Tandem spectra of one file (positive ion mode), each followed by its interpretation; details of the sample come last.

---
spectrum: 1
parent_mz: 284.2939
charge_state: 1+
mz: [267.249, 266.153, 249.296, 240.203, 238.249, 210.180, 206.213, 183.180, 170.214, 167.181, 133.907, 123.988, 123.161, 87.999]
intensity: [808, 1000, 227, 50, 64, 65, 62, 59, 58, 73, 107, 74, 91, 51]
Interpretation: Tentative composition C18H38NO+. Much of the strong signal is not assigned to this ion. tR 615 s.

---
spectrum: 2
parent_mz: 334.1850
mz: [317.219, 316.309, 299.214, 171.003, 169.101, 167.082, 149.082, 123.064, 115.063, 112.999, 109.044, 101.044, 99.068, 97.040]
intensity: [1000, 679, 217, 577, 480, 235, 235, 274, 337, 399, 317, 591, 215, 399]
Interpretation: Composition C15H28NO7+; not identified further. A better scan would help confirm this. Much of the strong signal is not assigned to this ion. tR 612 s.

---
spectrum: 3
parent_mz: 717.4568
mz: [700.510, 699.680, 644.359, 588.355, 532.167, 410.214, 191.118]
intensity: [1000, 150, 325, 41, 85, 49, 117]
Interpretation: Tentative composition C42H61N4O6+. A better scan would help confirm this. Much of the strong signal is not assigned to this ion. tR 628 s.

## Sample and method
Sample origin: Homo sapiens
Mass spectrometer: LTQ Velos ETD
Study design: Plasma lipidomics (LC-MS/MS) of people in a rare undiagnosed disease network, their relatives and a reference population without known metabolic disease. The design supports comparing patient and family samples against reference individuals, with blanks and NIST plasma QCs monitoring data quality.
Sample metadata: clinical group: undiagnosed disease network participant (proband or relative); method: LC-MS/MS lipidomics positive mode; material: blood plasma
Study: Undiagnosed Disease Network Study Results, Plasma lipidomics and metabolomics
